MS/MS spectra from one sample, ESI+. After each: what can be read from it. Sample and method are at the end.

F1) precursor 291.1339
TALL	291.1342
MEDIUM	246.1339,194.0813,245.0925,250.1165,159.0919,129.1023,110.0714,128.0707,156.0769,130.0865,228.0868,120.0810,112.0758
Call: Ion C15H19N2O4+, likely [M+H]+ of C15H18N2O4; structure open. This scan alone may not settle the call. Retention time: 40 s.
Structure candidates for C15H18N2O4 [M+H]+, most likely first: 2-(butanoylamino)-3-(5-hydroxy-1H-indol-3-yl)propanoic acid, CCCC(=O)NC(Cc1c[nH]c2ccc(O)cc12)C(=O)O 0.23 | not listed 0.77
Peak assignments: 112.0758 C6H10NO+ (loss of C9H9NO3) | 128.0707 C6H10NO2+ (loss of C9H9NO2) | 130.0865 C6H12NO2+ (loss of C9H7NO2) | 159.0919 C10H11N2+ (loss of C5H8O4) | 194.0813 C10H12NO3+ (loss of C5H7NO) | 245.0925 C13H13N2O3+ (loss of C2H6O) | 291.1342 C15H19N2O4+ (precursor)

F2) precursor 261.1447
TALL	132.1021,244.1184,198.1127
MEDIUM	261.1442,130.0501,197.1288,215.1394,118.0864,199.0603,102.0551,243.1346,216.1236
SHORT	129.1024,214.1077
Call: Tentatively gamma-Glutamylleucine, CC(C)CC(NC(=O)CCC(N)C(=O)O)C(=O)O or a related isomer (C11H20N2O5, [M+H]+). Likely class: Carboxylic acids and derivatives. Retention time: 62 s.
Structure candidates for C11H20N2O5 [M+H]+, most likely first: gamma-Glutamylleucine, CC(C)CC(NC(=O)CCC(N)C(=O)O)C(=O)O 0.64 | gamma-Glu-Ile, CCC(C)C(NC(=O)CCC(N)C(=O)O)C(=O)O 0.09 | not listed 0.27
Peak assignments: 102.0551 C4H8NO2+ (loss of C7H13NO3) | 118.0864 C5H12NO2+ (loss of C6H9NO3) | 130.0501 C5H8NO3+ (loss of C6H13NO2) | 132.1021 C6H14NO2+ (loss of C5H7NO3) | 197.1288 C10H17N2O2+ (loss of CH2O2 + H2O) | 198.1127 C10H16NO3+ (loss of CH5NO2) | 214.1077 C10H16NO4+ (loss of CH5NO) | 215.1394 C10H19N2O3+ (loss of CH2O2) | 216.1236 C10H18NO4+ (loss of CH3NO) | 243.1346 C11H19N2O4+ (loss of H2O) | 244.1184 C11H18NO5+ (loss of NH3) | 261.1442 C11H21N2O5+ (precursor)

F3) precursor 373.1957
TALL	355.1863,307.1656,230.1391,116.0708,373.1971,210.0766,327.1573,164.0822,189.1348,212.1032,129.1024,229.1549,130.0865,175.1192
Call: Ion C17H29N2O7+, likely [M+H]+ of C17H28N2O7; structure open. Retention time: 53 s.
Peak assignments: 116.0708 C5H10NO2+ | 130.0865 C6H12NO2+ | 210.0766 C10H12NO4+ (loss of C7H17NO3) | 229.1549 C11H21N2O3+ (loss of C6H8O4) | 230.1391 C11H20NO4+ (loss of C6H9NO3) | 307.1656 C16H23N2O4+ (loss of CH6O3) | 355.1863 C17H27N2O6+ (loss of H2O) | 373.1971 C17H29N2O7+ (precursor)

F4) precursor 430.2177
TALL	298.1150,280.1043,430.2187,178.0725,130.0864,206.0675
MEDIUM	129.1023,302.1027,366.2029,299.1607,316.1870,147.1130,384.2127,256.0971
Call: Tentative composition C19H32N3O8+. This scan alone may not settle the call. Retention time: 53 s.
Peak assignments: 130.0864 C6H12NO2+ | 147.1130 C6H15N2O2+ | 280.1043 C13H16N2O5+• | 298.1150 C13H18N2O6+• | 299.1607 C14H23N2O5+ (loss of C5H9NO3) | 302.1027 C16H16NO5+ (loss of C3H16N2O3) | 316.1870 C14H26N3O5+ (loss of C5H6O3) | 366.2029 C18H28N3O5+ (loss of CH2O2 + H2O) | 384.2127 C18H30N3O6+ (loss of CH2O2) | 430.2187 C19H32N3O8+ (precursor)

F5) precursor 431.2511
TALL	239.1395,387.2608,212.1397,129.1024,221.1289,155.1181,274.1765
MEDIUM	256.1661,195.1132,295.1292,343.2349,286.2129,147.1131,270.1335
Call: Ion C19H35N4O7+, likely [M+H]+ of C19H34N4O7; structure open. This scan alone may not settle the call. Retention time: 68 s.
Peak assignments: 147.1131 C6H15N2O2+ | 155.1181 C8H15N2O+ | 195.1132 C10H15N2O2+ | 212.1397 C10H18N3O2+ | 221.1289 C12H17N2O2+ | 239.1395 C12H19N2O3+ (loss of C7H16N2O4) | 256.1661 C12H22N3O3+ (loss of C7H13NO4) | 270.1335 C13H20NO5+ (loss of C6H15N3O2) | 274.1765 C12H24N3O4+ (loss of C7H11NO3) | 286.2129 C14H28N3O3+ (loss of C5H7NO4) | 343.2349 C16H31N4O4+ (loss of C3H4O3) | 387.2608 C18H35N4O5+ (loss of CO2)

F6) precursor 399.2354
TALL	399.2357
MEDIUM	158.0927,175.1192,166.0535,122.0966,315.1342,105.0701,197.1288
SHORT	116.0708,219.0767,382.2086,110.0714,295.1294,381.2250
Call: Tentatively CC(C)CC(NC(=O)C1CCC(=O)N1)C(=O)NC(CCCN=C(N)N)C(=O)O or a related isomer (C17H30N6O5, [M+H]+). Retention time: 43 s.
Structure candidates for C17H30N6O5 [M+H]+, most likely first: CC(C)CC(NC(=O)C1CCC(=O)N1)C(=O)NC(CCCN=C(N)N)C(=O)O 0.13 | not listed 0.87
Peak assignments: 105.0701 C8H9+ | 110.0714 C5H8N3+ | 116.0708 C5H10NO2+ | 122.0966 C8H12N+ | 158.0927 C6H12N3O2+ | 166.0535 C11H6N2+• | 175.1192 C6H15N4O2+ | 197.1288 C10H17N2O2+ | 219.0767 C11H11N2O3+ (loss of C6H20N4O2) | 295.1294 C14H19N2O5+ (loss of C3H12N4) | 381.2250 C17H29N6O4+ (loss of H2O) | 382.2086 C17H28N5O5+ (loss of NH3) | 399.2357 C17H31N6O5+ (precursor)

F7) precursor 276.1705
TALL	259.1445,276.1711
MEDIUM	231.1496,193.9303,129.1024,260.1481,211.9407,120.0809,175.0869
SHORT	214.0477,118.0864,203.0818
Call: Tentative composition C15H22N3O2+. Retention time: 63 s.
Structure candidates for C15H21N3O2 [M+H]+, most likely first: 3-(4-aminobutyl)-6-benzylpiperazine-2,5-dione, NCCCCC1NC(=O)C(Cc2ccccc2)NC1=O 0.28 | not listed 0.72
Peak assignments: 118.0864 C5H12NO2+ (loss of C10H10N2) | 175.0869 C10H11N2O+ (loss of C5H11NO) | 203.0818 C11H11N2O2+ (loss of C4H11N) | 231.1496 C14H19N2O+ (loss of CH3NO) | 259.1445 C15H19N2O2+ (loss of NH3) | 276.1711 C15H22N3O2+ (precursor)

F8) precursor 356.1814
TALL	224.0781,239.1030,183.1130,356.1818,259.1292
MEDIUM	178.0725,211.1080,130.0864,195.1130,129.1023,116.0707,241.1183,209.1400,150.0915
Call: Ion C16H26N3O6+, likely [M+H]+ of C16H25N3O6; structure open. Retention time: 45 s.
Peak assignments: 116.0707 C5H10NO2+ | 130.0864 C6H12NO2+ | 150.0915 C9H12NO+ | 183.1130 C9H15N2O2+ (loss of C7H11NO4) | 195.1130 C10H15N2O2+ (loss of C6H11NO4) | 211.1080 C10H15N2O3+ (loss of C6H11NO3) | 239.1030 C11H15N2O4+ (loss of C5H11NO2) | 241.1183 C11H17N2O4+ (loss of C5H9NO2) | 259.1292 C11H19N2O5+ (loss of C5H7NO) | 356.1818 C16H26N3O6+ (precursor)

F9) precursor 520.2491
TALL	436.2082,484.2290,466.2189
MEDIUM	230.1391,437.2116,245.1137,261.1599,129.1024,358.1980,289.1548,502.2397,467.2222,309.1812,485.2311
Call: Tentative composition C22H38N3O11+. Retention time: 58 s.
Peak assignments: 230.1391 C11H20NO4+ | 245.1137 C10H17N2O5+ | 261.1599 C15H21N2O2+ | 309.1812 C16H25N2O4+ | 358.1980 C16H28N3O6+ (loss of C6H10O5) | 436.2082 C21H30N3O7+ (loss of CH8O4) | 466.2189 C22H32N3O8+ (loss of 3 H2O) | 484.2290 C22H34N3O9+ (loss of 2 H2O) | 502.2397 C22H36N3O10+ (loss of H2O)

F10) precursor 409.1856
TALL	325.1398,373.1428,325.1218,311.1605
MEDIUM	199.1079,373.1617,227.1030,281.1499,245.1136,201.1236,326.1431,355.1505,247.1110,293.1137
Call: No confident match or formula. Retention time: 52 s.

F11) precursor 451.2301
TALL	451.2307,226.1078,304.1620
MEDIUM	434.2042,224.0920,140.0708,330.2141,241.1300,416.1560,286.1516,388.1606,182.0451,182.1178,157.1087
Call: Tentative composition C20H31N6O6+. Retention time: 44 s.
Structure candidates for C20H30N6O6 [M+H]+, most likely first: Arg-Glu-Phe, NC(N)=NCCCC(N)C(=O)NC(CCC(=O)O)C(=O)NC(Cc1ccccc1)C(=O)O 0.14 | Glu-Arg-Phe, NC(N)=NCCCC(NC(=O)C(N)CCC(=O)O)C(=O)NC(Cc1ccccc1)C(=O)O 0.10 | not listed 0.76
Peak assignments: 140.0708 C7H10NO2+ | 157.1087 C6H13N4O+ | 182.0451 C8H8NO4+ | 182.1178 C10H16NO2+ | 224.0920 C11H14NO4+ | 226.1078 C11H16NO4+ | 241.1300 C10H17N4O3+ | 286.1516 C11H20N5O4+ (loss of C9H11NO2) | 304.1620 C11H22N5O5+ (loss of C9H9NO) | 330.2141 C14H28N5O4+ (loss of C6H3NO2) | 388.1606 C18H22N5O5+ (loss of C2H9NO) | 434.2042 C20H28N5O6+ (loss of NH3) | 451.2307 C20H31N6O6+ (precursor)

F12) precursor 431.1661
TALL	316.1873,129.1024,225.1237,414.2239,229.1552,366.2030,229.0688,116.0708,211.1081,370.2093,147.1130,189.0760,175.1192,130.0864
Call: Ion C18H27N2O10+, likely [M+H]+ of C18H26N2O10; structure open. Likely class: Carboxylic acids and derivatives. This scan alone may not settle the call. Retention time: 40 s.
Peak assignments: 116.0708 C5H10NO2+ | 130.0864 C6H12NO2+ | 147.1130 C6H15N2O2+ | 189.0760 C8H13O5+ | 211.1081 C10H15N2O3+ | 225.1237 C11H17N2O3+ | 229.1552 C11H21N2O3+

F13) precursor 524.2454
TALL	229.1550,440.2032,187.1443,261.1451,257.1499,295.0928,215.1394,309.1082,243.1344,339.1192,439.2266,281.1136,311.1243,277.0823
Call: Ion C21H38N3O12+, likely [M+H]+ of C21H37N3O12; structure open. This scan alone may not settle the call. Retention time: 69 s.
Peak assignments: 187.1443 C9H19N2O2+ | 215.1394 C10H19N2O3+ | 229.1550 C11H21N2O3+ | 243.1344 C11H19N2O4+ | 257.1499 C12H21N2O4+ | 261.1451 C11H21N2O5+ | 277.0823 C13H13N2O5+ | 281.1136 C13H17N2O5+ | 440.2032 C20H30N3O8+ (loss of CH8O4)

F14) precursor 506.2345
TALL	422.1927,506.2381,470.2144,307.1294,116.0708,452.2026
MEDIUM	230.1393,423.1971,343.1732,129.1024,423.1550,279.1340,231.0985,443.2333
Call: Neutral losses: 2 H2O to 470.2144, 3 H2O to 452.2026. Low-mass fragments fit 116.0708 C5H10NO2+. Retention time: 54 s.

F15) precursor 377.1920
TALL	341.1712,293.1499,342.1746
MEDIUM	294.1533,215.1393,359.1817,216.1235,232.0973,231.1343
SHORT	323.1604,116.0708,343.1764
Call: Ion C16H29N2O8+, likely [M+H]+ of C16H28N2O8; structure open. Likely class: Carboxylic acids and derivatives. Retention time: 46 s.
Structure candidates for C16H28N2O8 [M+H]+, most likely first: CC(C)C(NCC(=O)C(O)C(O)C(O)CO)C(=O)N1CCCC1C(=O)O (in silico) 0.12 | not listed 0.88
Peak assignments: 116.0708 C5H10NO2+ | 215.1393 C10H19N2O3+ (loss of C6H10O5) | 216.1235 C10H18NO4+ (loss of C6H11NO4) | 231.1343 C10H19N2O4+ (loss of C6H10O4) | 232.0973 C13H14NO3+ (loss of C3H15NO5) | 293.1499 C15H21N2O4+ (loss of CH8O4) | 323.1604 C16H23N2O5+ (loss of 3 H2O) | 341.1712 C16H25N2O6+ (loss of 2 H2O) | 359.1817 C16H27N2O7+ (loss of H2O)

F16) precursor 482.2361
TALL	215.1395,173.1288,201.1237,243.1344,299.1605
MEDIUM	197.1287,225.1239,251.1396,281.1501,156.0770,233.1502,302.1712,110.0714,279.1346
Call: Tentative composition C19H36N3O11+. Retention time: 49 s.
Peak assignments: 110.0714 C5H8N3+ | 156.0770 C6H10N3O2+ | 173.1288 C8H17N2O2+ | 197.1287 C10H17N2O2+ | 201.1237 C9H17N2O3+ | 215.1395 C10H19N2O3+ | 225.1239 C11H17N2O3+ | 233.1502 C10H21N2O4+ | 243.1344 C11H19N2O4+ | 251.1396 C13H19N2O3+ | 299.1605 C14H23N2O5+ (loss of C5H13NO6) | 302.1712 C13H24N3O5+ (loss of C6H12O6)

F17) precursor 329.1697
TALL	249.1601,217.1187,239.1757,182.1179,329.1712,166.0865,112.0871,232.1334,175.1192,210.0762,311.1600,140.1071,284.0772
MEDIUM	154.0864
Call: Neutral losses: H2O to 311.1600. Low-mass fragments fit 154.0864 C8H12NO2+, 140.1071 C8H14NO+, 112.0871 C5H10N3+. Ranked ion formulas (unconfirmed): C15H25N2O6+ (73% of fragment height). Retention time: 60 s.

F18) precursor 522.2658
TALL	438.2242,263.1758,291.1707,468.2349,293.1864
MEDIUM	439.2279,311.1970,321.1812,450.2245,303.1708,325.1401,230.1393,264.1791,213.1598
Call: Neutral losses: 3 H2O to 468.2349. Retention time: 48 s.

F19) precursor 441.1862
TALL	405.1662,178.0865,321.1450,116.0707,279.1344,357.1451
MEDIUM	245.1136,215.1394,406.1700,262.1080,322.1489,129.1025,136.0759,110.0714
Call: Ion C20H29N2O9+, likely [M+H]+ of C20H28N2O9; structure open. This scan alone may not settle the call. Retention time: 50 s.
Peak assignments: 116.0707 C5H10NO2+ | 136.0759 C8H10NO+ | 178.0865 C10H12NO2+ | 215.1394 C10H19N2O3+ | 245.1136 C10H17N2O5+ (loss of C10H12O4) | 262.1080 C14H16NO4+ (loss of C6H13NO5) | 279.1344 C14H19N2O4+ (loss of C6H10O5) | 321.1450 C16H21N2O5+ (loss of C4H8O4) | 357.1451 C19H21N2O5+ (loss of CH8O4) | 405.1662 C20H25N2O7+ (loss of 2 H2O)

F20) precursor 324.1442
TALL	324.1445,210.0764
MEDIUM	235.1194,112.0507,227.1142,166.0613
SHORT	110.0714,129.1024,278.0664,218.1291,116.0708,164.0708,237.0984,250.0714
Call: Tentative composition C16H22NO6+. This ion alone may not settle the call. Retention time: 50 s.

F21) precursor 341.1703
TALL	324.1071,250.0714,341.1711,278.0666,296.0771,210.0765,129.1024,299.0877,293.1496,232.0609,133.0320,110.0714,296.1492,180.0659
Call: Tentative composition C16H25N2O6+. This scan alone may not settle the call. Retention time: 46 s.

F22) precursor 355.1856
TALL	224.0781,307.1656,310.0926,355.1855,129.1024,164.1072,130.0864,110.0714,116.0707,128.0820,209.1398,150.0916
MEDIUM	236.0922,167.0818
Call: Low-mass fragments fit 167.0818 C8H11N2O2+, 164.1072 C10H14NO+, 150.0916 C9H12NO+, 130.0864 C6H12NO2+, 128.0820 C5H10N3O+, 116.0707 C5H10NO2+, 110.0714 C5H8N3+. Often a marker: 110.0714 (histidine immonium); isomers are possible. Retention time: 52 s.

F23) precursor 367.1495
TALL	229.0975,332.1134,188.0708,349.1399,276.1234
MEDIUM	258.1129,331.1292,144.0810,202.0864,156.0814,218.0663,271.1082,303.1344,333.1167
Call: [M+H]+ of C17H22N2O7; probably 1-beta-D-Glucopyranosyl-L-tryptophan, NC(Cc1cn(C2OC(CO)C(O)C(O)C2O)c2ccccc12)C(=O)O or a near isomer. Retention time: 50 s.
Structure candidates for C17H22N2O7 [M+H]+, most likely first: Tryptophan 2-C-mannoside, NC(Cc1c(C2OC(CO)C(O)C(O)C2O)[nH]c2ccccc12)C(=O)O 0.30 | 1-beta-D-Glucopyranosyl-L-tryptophan, NC(Cc1cn(C2OC(CO)C(O)C(O)C2O)c2ccccc12)C(=O)O 0.22 | O=C(O)C1Cc2c([nH]c3ccccc23)C(C(O)C(O)C(O)C(O)CO)N1 0.03 | not listed 0.45
Peak assignments: 144.0810 C10H10N+ | 156.0814 C11H10N+ | 188.0708 C11H10NO2+ (loss of C6H13NO5) | 202.0864 C12H12NO2+ (loss of C5H11NO5) | 218.0663 C8H12NO6+ (loss of C9H11NO) | 229.0975 C13H13N2O2+ (loss of C4H10O5) | 258.1129 C15H16NO3+ (loss of C2H7NO4) | 271.1082 C15H15N2O3+ (loss of C2H8O4) | 276.1234 C15H18NO4+ (loss of C2H5NO3) | 303.1344 C16H19N2O4+ (loss of CH2O2 + H2O) | 331.1292 C17H19N2O5+ (loss of 2 H2O) | 332.1134 C17H18NO6+ (loss of H2O + NH3) | 349.1399 C17H21N2O6+ (loss of H2O)

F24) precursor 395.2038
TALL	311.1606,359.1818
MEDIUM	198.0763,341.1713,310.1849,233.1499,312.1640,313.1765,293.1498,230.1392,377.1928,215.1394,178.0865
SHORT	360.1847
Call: Tentative composition C16H31N2O9+. Retention time: 43 s.
Peak assignments: 178.0865 C10H12NO2+ | 198.0763 C9H12NO4+ (loss of C7H19NO5) | 215.1394 C10H19N2O3+ (loss of C6H12O6) | 230.1392 C11H20NO4+ (loss of C5H11NO5) | 233.1499 C10H21N2O4+ (loss of C6H10O5) | 293.1498 C15H21N2O4+ (loss of CH10O5) | 310.1849 C13H28NO7+ (loss of C3H3NO2) | 311.1606 C15H23N2O5+ (loss of CH8O4) | 313.1765 C15H25N2O5+ (loss of CH6O4) | 341.1713 C16H25N2O6+ (loss of 3 H2O) | 359.1818 C16H27N2O7+ (loss of 2 H2O) | 377.1928 C16H29N2O8+ (loss of H2O)

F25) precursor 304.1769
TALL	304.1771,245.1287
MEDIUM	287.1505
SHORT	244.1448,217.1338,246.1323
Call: Tentatively N=C(N)NCCCC1NC(=O)C(Cc2ccccc2)NC1=O or a related isomer (C15H21N5O2, [M+H]+). Likely class: Carboxylic acids and derivatives. Retention time: 54 s.
Structure candidates for C15H21N5O2 [M+H]+, most likely first: N=C(N)NCCCC1NC(=O)C(Cc2ccccc2)NC1=O 0.66 | not listed 0.34
Peak assignments: 217.1338 C13H17N2O+ (loss of C2H5N3O) | 244.1448 C14H18N3O+ (loss of CH4N2O) | 245.1287 C14H17N2O2+ (loss of CH5N3) | 287.1505 C15H19N4O2+ (loss of NH3) | 304.1771 C15H22N5O2+ (precursor)

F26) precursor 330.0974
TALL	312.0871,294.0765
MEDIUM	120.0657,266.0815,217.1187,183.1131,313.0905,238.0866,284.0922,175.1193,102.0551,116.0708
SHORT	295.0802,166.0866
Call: Ion C17H16NO6+, likely [M+H]+ of C17H15NO6; structure open. Retention time: 46 s.
Peak assignments: 102.0551 C4H8NO2+ | 116.0708 C5H10NO2+ | 166.0866 C9H12NO2+ (loss of C8H4O4) | 238.0866 C15H12NO2+ (loss of C2H4O4) | 266.0815 C16H12NO3+ (loss of CH2O2 + H2O) | 284.0922 C16H14NO4+ (loss of CH2O2) | 294.0765 C17H12NO4+ (loss of 2 H2O) | 312.0871 C17H14NO5+ (loss of H2O)

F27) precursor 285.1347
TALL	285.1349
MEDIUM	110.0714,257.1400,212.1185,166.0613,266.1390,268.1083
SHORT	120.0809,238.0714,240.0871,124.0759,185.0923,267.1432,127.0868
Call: Tentative composition C15H17N4O2+. Retention time: 56 s.
Structure candidates for C15H16N4O2 [M+H]+, most likely first: CYCLO(-HIS-PHE), O=C1NC(Cc2cnc[nH]2)C(=O)NC1Cc1ccccc1 0.34 | not listed 0.66
Peak assignments: 110.0714 C5H8N3+ (loss of C10H9NO2) | 124.0759 C7H10NO+ (loss of C8H7N3O) | 127.0868 C6H11N2O+ (loss of C9H6N2O) | 166.0613 C7H8N3O2+ (loss of C8H9N) | 212.1185 C13H14N3+ (loss of C2H3NO2) | 257.1400 C14H17N4O+ (loss of CO) | 268.1083 C15H14N3O2+ (loss of NH3) | 285.1349 C15H17N4O2+ (precursor)

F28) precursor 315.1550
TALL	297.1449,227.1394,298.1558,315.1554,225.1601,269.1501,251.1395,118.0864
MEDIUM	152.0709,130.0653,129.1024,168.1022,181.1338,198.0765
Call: Ion C14H23N2O6+, likely [M+H]+ of C14H22N2O6; structure open. Likely class: Carboxylic acids and derivatives. Retention time: 48 s.
Peak assignments: 118.0864 C5H12NO2+ (loss of C9H11NO4) | 130.0653 C9H8N+ (loss of C5H15NO6) | 152.0709 C8H10NO2+ (loss of C6H13NO4) | 168.1022 C9H14NO2+ (loss of C5H9NO4) | 181.1338 C10H17N2O+ (loss of C4H6O5) | 198.0765 C9H12NO4+ (loss of C5H11NO2) | 225.1601 C12H21N2O2+ (loss of C2H2O4) | 227.1394 C11H19N2O3+ (loss of C3H4O3) | 251.1395 C13H19N2O3+ (loss of CH2O2 + H2O) | 269.1501 C13H21N2O4+ (loss of CH2O2) | 297.1449 C14H21N2O5+ (loss of H2O) | 315.1554 C14H23N2O6+ (precursor)

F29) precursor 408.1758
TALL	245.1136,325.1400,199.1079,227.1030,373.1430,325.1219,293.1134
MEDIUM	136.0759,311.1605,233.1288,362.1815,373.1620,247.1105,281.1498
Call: Tentative composition C19H26N3O7+. Retention time: 50 s.
Structure candidates for C19H25N3O7 [M+H]+, most likely first: Tyr-Pro-Glu, NC(Cc1ccc(O)cc1)C(=O)N1CCCC1C(=O)NC(CCC(=O)O)C(=O)O 0.14 | not listed 0.86
Peak assignments: 136.0759 C8H10NO+ | 199.1079 C9H15N2O3+ | 227.1030 C10H15N2O4+ (loss of C9H11NO3) | 233.1288 C13H17N2O2+ (loss of C6H9NO5) | 245.1136 C10H17N2O5+ (loss of C9H9NO2) | 247.1105 C16H13N3+• | 281.1498 C14H21N2O4+ (loss of C5H5NO3) | 293.1134 C14H17N2O5+ (loss of C5H9NO2) | 311.1605 C15H23N2O5+ (loss of C4H3NO2) | 325.1400 C15H21N2O6+ (loss of C4H5NO) | 373.1620 C19H23N3O5+•

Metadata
Source: Bradyrhizobium sp. CF659
MS platform: Q Exactive
Preparation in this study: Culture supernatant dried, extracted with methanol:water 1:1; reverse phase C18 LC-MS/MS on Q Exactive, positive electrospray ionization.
Extract: methanol-water (1:1)
Medium: R2A
Material: culture supernatant
Strain: Bradyrhizobium sp. CF659
Method: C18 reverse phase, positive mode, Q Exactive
Data set: Populus trees 153 microbial isolates
Repository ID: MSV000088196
